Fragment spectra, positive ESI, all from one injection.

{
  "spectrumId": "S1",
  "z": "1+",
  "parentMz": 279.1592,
  "peak_list": {"149.0233": [999, "C8H5O3+"]}
}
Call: Tentatively Dibutyl phthalate, CCCCOC(=O)c1ccccc1C(=O)OCCCC or a related isomer (C16H22O4, [M+H]+). Class: Benzene and substituted derivatives. Retention time: 13.9 min.
Possible structures for C16H22O4 [M+H]+ (probability): Dibutyl phthalate, CCCCOC(=O)c1ccccc1C(=O)OCCCC: 0.52 | Diisobutyl phthalate, CC(C)COC(=O)c1ccccc1C(=O)OCC(C)C: 0.07 | MEHP, CCCCC(CC)COC(=O)c1ccccc1C(=O)O: 0.05 | something else: 0.36

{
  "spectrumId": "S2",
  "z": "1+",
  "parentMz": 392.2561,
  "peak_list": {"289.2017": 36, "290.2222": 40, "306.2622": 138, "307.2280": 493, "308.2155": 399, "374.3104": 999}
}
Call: Ion formula probably C21H34N3O4+. A better scan would help confirm this. Much of the strong signal is not assigned to this ion. Retention time: 13.9 min.

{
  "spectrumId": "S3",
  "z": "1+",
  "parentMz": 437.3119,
  "peak_list": {"308.1968": [999, "C16H26N3O3+"], "374.2438": [512, "C21H32N3O3+"], "392.2543": [852, "C21H34N3O4+"]}
}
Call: Ion formula probably C23H41N4O4+. Retention time: 14.1 min.

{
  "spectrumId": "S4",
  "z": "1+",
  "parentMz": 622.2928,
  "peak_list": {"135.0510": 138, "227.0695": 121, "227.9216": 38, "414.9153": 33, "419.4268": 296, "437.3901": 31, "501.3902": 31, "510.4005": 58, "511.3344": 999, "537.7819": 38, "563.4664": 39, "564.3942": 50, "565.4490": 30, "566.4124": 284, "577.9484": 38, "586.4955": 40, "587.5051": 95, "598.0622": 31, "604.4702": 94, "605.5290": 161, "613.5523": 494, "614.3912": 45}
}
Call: The ion is C36H45ClNO6+. A better scan would help confirm this. Much of the strong signal is not assigned to this ion. Retention time: 14.2 min.

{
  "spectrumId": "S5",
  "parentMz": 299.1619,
  "peak_list": {"98.9835": [43, "H4O4P+"], "101.0959": [100, "C6H13O+"], "143.0105": [143, "C2H8O5P+"], "149.0602": 36, "199.0731": [999, "C6H16O5P+"], "243.1003": 36, "253.1949": 53, "270.2797": 59, "271.2843": 43, "299.1638": [357, "C12H28O6P+ precursor"]}
}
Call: Tentatively Bis(2-butoxyethyl) hydrogen phosphate, CCCCOCCOP(=O)(O)OCCOCCCC (C12H27O6P, [M+H]+). Class: Organic phosphoric acids and derivatives. Retention time: 14.3 min.
Possible structures for C12H27O6P [M+H]+ (probability): Bis(2-butoxyethyl) hydrogen phosphate, CCCCOCCOP(=O)(O)OCCOCCCC: 0.52 | bis(1-butoxyethyl) hydrogen phosphate, CCCCOC(C)OP(=O)(O)OC(C)OCCCC: 0.03 | something else: 0.45

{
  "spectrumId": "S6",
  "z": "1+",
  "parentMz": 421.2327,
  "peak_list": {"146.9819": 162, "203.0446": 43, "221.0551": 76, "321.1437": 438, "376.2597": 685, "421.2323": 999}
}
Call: The ion is C18H39NaO7P+. Retention time: 14.3 min.

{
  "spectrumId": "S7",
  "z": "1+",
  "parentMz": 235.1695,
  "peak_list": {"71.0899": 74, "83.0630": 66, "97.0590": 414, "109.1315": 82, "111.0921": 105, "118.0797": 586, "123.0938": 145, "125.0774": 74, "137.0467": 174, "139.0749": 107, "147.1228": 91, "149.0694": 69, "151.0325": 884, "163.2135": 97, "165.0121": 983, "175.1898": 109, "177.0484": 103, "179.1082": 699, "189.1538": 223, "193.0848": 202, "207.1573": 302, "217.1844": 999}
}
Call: Ion formula probably C15H23O2+. A better scan would help confirm this. Much of the strong signal is not assigned to this ion. Retention time: 14.4 min.

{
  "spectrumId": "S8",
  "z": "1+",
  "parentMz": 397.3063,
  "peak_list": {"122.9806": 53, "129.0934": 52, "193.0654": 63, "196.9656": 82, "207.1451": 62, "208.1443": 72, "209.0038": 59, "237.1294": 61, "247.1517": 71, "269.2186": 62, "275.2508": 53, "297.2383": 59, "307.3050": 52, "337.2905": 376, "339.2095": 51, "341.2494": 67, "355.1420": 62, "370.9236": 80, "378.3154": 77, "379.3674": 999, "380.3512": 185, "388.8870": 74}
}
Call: Ion formula probably C22H41N2O4+. A better scan would help confirm this. Much of the strong signal is not assigned to this ion. Retention time: 14.6 min.

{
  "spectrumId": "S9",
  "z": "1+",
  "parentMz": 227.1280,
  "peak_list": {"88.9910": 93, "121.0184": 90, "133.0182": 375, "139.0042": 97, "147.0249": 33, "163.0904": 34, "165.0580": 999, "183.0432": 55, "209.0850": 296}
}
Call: The ion is C12H19O4+. A better scan would help confirm this. Much of the strong signal is not assigned to this ion. Retention time: 14.7 min.

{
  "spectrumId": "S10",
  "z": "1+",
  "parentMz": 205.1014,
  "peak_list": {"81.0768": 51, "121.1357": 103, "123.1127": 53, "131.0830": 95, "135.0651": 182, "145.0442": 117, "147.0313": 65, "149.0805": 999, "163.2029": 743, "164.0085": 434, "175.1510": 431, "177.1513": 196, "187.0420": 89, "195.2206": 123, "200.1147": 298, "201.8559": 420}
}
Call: Ion formula probably C16H13+. Possibly formed in the source. Much of the strong signal is not assigned to this ion. Retention time: 14.7 min.

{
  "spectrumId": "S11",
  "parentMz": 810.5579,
  "peak_list": {"121.0648": [79, "C8H9O+"], "131.0704": [121, "C6H11O3+"], "133.0860": [999, "C6H13O3+"], "147.0806": [95, "C10H11O+"], "149.0963": [47, "C10H13O+"], "163.1118": 33, "165.0912": [132, "C10H13O2+"], "175.0967": [84, "C8H15O4+"], "177.1123": [276, "C8H17O4+"], "184.0741": 42, "191.1067": [58, "C12H15O2+"], "193.1226": 40, "209.1174": [57, "C12H17O3+"], "211.1333": 38, "221.1387": [54, "C10H21O5+"], "247.2059": [416, "C17H27O+"], "273.2217": [89, "C19H29O+"], "289.2531": [44, "C20H33O+"], "291.2321": [796, "C19H31O2+"], "317.2468": [48, "C21H33O2+"], "335.2583": [64, "C21H35O3+"], "810.5568": [71, "C41H80NO14+ precursor"]}
}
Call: Tentatively CCCCCCCCCc1ccc(OCCOCCOCCOCCOCCOCCOCCOCCOCCOCCOCCOCCOCCO)cc1 or a related isomer (C41H76O14, [M+NH4]+). Class: Phenol ethers. Retention time: 14.7 min.
Possible structures for C41H76O14 [M+NH4]+ (probability): CCCCCCCCCc1ccc(OCCOCCOCCOCCOCCOCCOCCOCCOCCOCCOCCOCCOCCO)cc1: 0.38 | CCC(C)CCC(CC)c1ccc(OCCOCCOCCOCCOCCOCCOCCOCCOCCOCCOCCOCCOCCO)cc1: 0.06 | CCCCCCC(C)(C)c1ccc(OCCOCCOCCOCCOCCOCCOCCOCCOCCOCCOCCOCCOCCO)cc1: 0.05 | CCCCCC(C)(CC)c1ccc(OCCOCCOCCOCCOCCOCCOCCOCCOCCOCCOCCOCCOCCO)cc1: 0.04 | something else: 0.47

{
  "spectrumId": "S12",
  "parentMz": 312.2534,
  "peak_list": {"121.0648": [163, "C8H9O+"], "128.9531": 34, "135.0442": [105, "C8H7O2+"], "136.0476": 43, "149.0607": 34, "162.1003": 44, "165.0913": [144, "C10H13O2+"], "183.1016": [999, "C10H15O3+"], "253.8905": 194, "263.2360": 43, "270.2784": 43, "281.2475": 60, "294.2419": [42, "C18H32NO2+"], "294.2779": 45, "299.2564": 103, "312.2533": [523, "C18H34NO3+ precursor"]}
}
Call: Ion formula probably C18H34NO3+. Retention time: 14.8 min.
Possible structures for C18H30O3 [M+NH4]+ (probability): NP-40, CC(C)(C)CC(C)(C)c1ccc(OCCOCCO)cc1: 0.44 | something else: 0.56

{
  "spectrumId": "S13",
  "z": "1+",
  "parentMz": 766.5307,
  "peak_list": {"121.0647": [175, "C8H9O+"], "131.0702": [98, "C6H11O3+"], "133.0858": [999, "C6H13O3+"], "135.0804": 36, "147.0804": [148, "C10H11O+"], "149.0961": [77, "C10H13O+"], "163.1118": [72, "C11H15O+"], "165.0910": [167, "C10H13O2+"], "175.0969": [51, "C8H15O4+"], "177.1120": [232, "C8H17O4+"], "191.1066": [68, "C12H15O2+"], "193.1225": 38, "209.1169": [57, "C12H17O3+"], "211.1324": 31, "247.2056": [708, "C17H27O+"], "273.2212": [100, "C19H29O+"], "289.2531": [49, "C20H33O+"], "291.2318": [947, "C19H31O2+"]}
}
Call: Tentatively CCCCCCCCCc1ccc(OCCOCCOCCOCCOCCOCCOCCOCCOCCOCCOCCOCCO)cc1 or a related isomer (C39H72O13, [M+NH4]+). Class: Phenol ethers. Retention time: 14.9 min.
Possible structures for C39H72O13 [M+NH4]+ (probability): CCCCCCCCCc1ccc(OCCOCCOCCOCCOCCOCCOCCOCCOCCOCCOCCOCCO)cc1: 0.36 | CCC(C)CCC(CC)c1ccc(OCCOCCOCCOCCOCCOCCOCCOCCOCCOCCOCCOCCO)cc1: 0.04 | CCCCCCC(C)(C)c1ccc(OCCOCCOCCOCCOCCOCCOCCOCCOCCOCCOCCOCCO)cc1: 0.03 | something else: 0.57

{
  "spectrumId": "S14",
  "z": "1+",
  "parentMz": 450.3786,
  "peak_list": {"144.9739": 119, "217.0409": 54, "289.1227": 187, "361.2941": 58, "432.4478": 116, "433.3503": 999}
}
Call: Tentative formulas, best first: C24H52NO6+ (score 0.82, explains 46%). The first would be C24H48O6 as [M+NH4]+. If C24H52NO6+: fragments: 433.3503 C24H49O6+, 361.2941 C20H41O5+. Retention time: 14.9 min.

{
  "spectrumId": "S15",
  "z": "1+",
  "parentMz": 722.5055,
  "peak_list": {"121.0648": [281, "C8H9O+"], "131.0699": [45, "C6H11O3+"], "133.0859": [803, "C6H13O3+"], "135.0802": [84, "C9H11O+"], "147.0804": [235, "C10H11O+"], "149.0234": [307, "C8H5O3+"], "149.0961": [114, "C10H13O+"], "163.1118": [105, "C11H15O+"], "165.0909": [169, "C10H13O2+"], "177.1116": [91, "C8H17O4+"], "177.1269": 37, "191.1077": 35, "193.0497": [90, "C10H9O4+"], "193.1217": 31, "199.0761": [66, "C13H11O2+"], "209.1171": 35, "217.0858": [68, "C13H13O3+"], "247.2058": [999, "C17H27O+"], "273.2214": 40, "291.2320": [584, "C19H31O2+"], "385.0928": 35, "401.1242": 54}
}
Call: Tentatively CCCCCCCCCc1ccc(OCCOCCOCCOCCOCCOCCOCCOCCOCCOCCOCCO)cc1 or a related isomer (C37H68O12, [M+NH4]+). Class: Phenol ethers. Retention time: 15.0 min.
Possible structures for C37H68O12 [M+NH4]+ (probability): CCCCCCCCCc1ccc(OCCOCCOCCOCCOCCOCCOCCOCCOCCOCCOCCO)cc1: 0.39 | CCCCCCC(C)(C)c1ccc(OCCOCCOCCOCCOCCOCCOCCOCCOCCOCCOCCO)cc1: 0.05 | CCC(C)CCC(CC)c1ccc(OCCOCCOCCOCCOCCOCCOCCOCCOCCOCCOCCO)cc1: 0.05 | CCCCCC(C)(CC)c1ccc(OCCOCCOCCOCCOCCOCCOCCOCCOCCOCCOCCO)cc1: 0.04 | something else: 0.47

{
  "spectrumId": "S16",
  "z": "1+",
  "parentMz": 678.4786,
  "peak_list": {"121.0648": [176, "C8H9O+"], "131.0703": [64, "C6H11O3+"], "133.0860": [918, "C6H13O3+"], "147.0806": [146, "C10H11O+"], "149.0235": [651, "C8H5O3+"], "163.1119": [61, "C11H15O+"], "165.0912": [205, "C10H13O2+"], "177.1121": [219, "C8H17O4+"], "193.0497": [633, "C10H9O4+"], "199.0758": [164, "C13H11O2+"], "209.1178": [89, "C12H17O3+"], "217.0862": [151, "C13H13O3+"], "235.0967": [338, "C13H15O4+"], "247.2061": [559, "C17H27O+"], "261.1121": [73, "C15H17O4+"], "291.2321": [808, "C19H31O2+"], "341.0655": 320, "359.0769": 163, "383.1128": 185, "427.1384": 187, "575.1544": 321, "661.2286": 999}
}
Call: The ion is C35H68NO11+. Class: Phenol ethers. Retention time: 15.0 min.

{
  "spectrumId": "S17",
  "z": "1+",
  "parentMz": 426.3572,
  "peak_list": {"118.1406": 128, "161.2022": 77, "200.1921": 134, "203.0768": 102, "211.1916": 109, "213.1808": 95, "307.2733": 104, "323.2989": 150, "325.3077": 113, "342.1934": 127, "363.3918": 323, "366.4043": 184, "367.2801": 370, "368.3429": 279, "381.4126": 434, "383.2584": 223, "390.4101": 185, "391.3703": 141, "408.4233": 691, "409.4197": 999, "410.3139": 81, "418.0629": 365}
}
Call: Ion formula probably C25H48NO4+. Much of the strong signal is not assigned to this ion. Retention time: 15.1 min.

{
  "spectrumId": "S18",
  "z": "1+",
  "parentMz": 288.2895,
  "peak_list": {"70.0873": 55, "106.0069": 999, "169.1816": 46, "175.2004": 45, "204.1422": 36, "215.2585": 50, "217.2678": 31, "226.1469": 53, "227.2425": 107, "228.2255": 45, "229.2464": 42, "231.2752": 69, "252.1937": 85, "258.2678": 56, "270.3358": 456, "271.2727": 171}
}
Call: Ion formula probably C17H38NO2+. Much of the strong signal is not assigned to this ion. Retention time: 15.1 min.

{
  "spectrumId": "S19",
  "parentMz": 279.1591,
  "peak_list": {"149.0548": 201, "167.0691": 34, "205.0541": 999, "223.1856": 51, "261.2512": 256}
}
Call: The ion is C16H23O4+. A better scan would help confirm this. Much of the strong signal is not assigned to this ion. Retention time: 15.2 min.

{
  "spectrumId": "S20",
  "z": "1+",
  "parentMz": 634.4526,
  "peak_list": {"121.0646": [214, "C8H9O+"], "131.0704": [54, "C6H11O3+"], "133.0859": [999, "C6H13O3+"], "147.0803": [121, "C10H11O+"], "149.0964": [61, "C10H13O+"], "163.1118": 37, "165.0911": [250, "C10H13O2+"], "167.1069": 35, "177.1120": [253, "C8H17O4+"], "191.1063": [67, "C12H15O2+"], "209.1176": [135, "C12H17O3+"], "247.2058": [579, "C17H27O+"], "273.2203": [54, "C19H29O+"], "291.2320": [912, "C19H31O2+"], "335.2591": [61, "C21H35O3+"], "491.2878": 47}
}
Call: Tentatively Nonoxynol-9, CCCCCCCCCc1ccc(OCCOCCOCCOCCOCCOCCOCCOCCOCCO)cc1 (C33H60O10, [M+NH4]+). Class: Phenol ethers. Retention time: 15.2 min.
Possible structures for C33H60O10 [M+NH4]+ (probability): Nonoxynol-9, CCCCCCCCCc1ccc(OCCOCCOCCOCCOCCOCCOCCOCCOCCO)cc1: 0.52 | CCC(C)CCC(CC)c1ccc(OCCOCCOCCOCCOCCOCCOCCOCCOCCO)cc1: 0.07 | CCC(C)CC(C)(CC)c1ccc(OCCOCCOCCOCCOCCOCCOCCOCCOCCO)cc1: 0.06 | CCCCCCC(C)(C)c1ccc(OCCOCCOCCOCCOCCOCCOCCOCCOCCO)cc1: 0.05 | something else: 0.30

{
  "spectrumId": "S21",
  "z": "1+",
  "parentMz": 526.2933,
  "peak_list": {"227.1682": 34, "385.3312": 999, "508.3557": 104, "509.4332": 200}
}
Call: Ion formula probably C27H45NO7P+. A better scan would help confirm this. Retention time: 15.5 min.

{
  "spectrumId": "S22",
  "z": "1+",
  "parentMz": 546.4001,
  "peak_list": {"121.0648": [448, "C8H9O+"], "133.0859": 999, "147.0806": [123, "C10H11O+"], "165.0911": [524, "C10H13O2+"], "167.9798": 114, "177.1123": 207, "184.0735": [223, "C9H12O4+•"], "185.0777": 71, "186.0781": 54, "207.9991": 69, "209.1172": [213, "C12H17O3+"], "247.2059": [605, "C17H27O+"], "273.2219": [69, "C19H29O+"], "291.2321": [764, "C19H31O2+"], "335.2557": 51, "339.2892": [117, "C21H39O3+"], "385.1784": 76, "403.2310": [127, "C20H35O8+"], "441.2384": 61, "459.2481": 256, "485.2057": 94, "503.2140": 62}
}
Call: Tentatively CCCCCCCCCc1ccc(OCCOCCOCCOCCOCCOCCOCCO)cc1 or a related isomer (C29H52O8, [M+NH4]+). Retention time: 15.8 min.
Possible structures for C29H52O8 [M+NH4]+ (probability): CCCCCCCCCc1ccc(OCCOCCOCCOCCOCCOCCOCCO)cc1: 0.21 | CCCCCCC(C)(C)c1ccc(OCCOCCOCCOCCOCCOCCOCCO)cc1: 0.17 | something else: 0.62

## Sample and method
Source: Homo sapiens
Acquired on: LTQ Orbitrap Velos
Study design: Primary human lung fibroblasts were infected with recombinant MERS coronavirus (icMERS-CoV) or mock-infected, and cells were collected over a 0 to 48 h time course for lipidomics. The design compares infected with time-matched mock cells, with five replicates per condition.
Material: primary lung fibroblasts
Method: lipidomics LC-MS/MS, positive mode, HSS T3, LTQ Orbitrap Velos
Time: 12 h
Treatment: mock infection (no virus)
Data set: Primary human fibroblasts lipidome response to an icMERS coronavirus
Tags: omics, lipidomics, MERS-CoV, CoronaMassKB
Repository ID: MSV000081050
